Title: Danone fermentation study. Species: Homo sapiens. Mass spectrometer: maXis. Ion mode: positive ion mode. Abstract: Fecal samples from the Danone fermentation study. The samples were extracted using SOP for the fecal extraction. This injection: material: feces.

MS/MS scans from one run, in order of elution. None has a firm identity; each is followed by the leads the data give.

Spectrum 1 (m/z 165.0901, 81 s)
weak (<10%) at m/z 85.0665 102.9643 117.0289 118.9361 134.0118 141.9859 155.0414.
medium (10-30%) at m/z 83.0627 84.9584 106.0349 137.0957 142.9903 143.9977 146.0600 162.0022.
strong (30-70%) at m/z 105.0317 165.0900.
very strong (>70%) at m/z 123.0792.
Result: Precursor loses CO to 137.0957, C2H2O to 123.0792. No confident formula. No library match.

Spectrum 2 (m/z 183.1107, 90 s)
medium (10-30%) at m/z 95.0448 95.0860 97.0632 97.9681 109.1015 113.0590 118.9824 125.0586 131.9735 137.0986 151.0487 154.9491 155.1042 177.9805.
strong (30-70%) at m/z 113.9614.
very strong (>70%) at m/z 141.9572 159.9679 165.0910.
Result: No confident formula. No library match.

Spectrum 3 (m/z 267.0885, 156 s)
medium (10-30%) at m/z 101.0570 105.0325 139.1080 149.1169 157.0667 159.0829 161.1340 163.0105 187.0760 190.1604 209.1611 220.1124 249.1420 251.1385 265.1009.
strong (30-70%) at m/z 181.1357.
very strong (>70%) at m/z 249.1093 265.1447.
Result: Fragments with one fitting formula: 149.1169 C7H17O3+. No confident formula. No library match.

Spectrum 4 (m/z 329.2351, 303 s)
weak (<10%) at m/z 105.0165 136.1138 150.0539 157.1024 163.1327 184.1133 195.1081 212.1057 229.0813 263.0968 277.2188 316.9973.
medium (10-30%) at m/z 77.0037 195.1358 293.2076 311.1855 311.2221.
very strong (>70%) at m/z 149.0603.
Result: No confident formula. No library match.

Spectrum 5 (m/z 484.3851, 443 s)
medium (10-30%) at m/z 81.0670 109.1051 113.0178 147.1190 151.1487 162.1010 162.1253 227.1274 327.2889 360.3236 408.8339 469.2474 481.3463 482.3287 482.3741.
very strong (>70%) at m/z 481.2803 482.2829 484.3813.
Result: Fragments with one fitting formula: 151.1487 C11H19+. No confident formula. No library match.
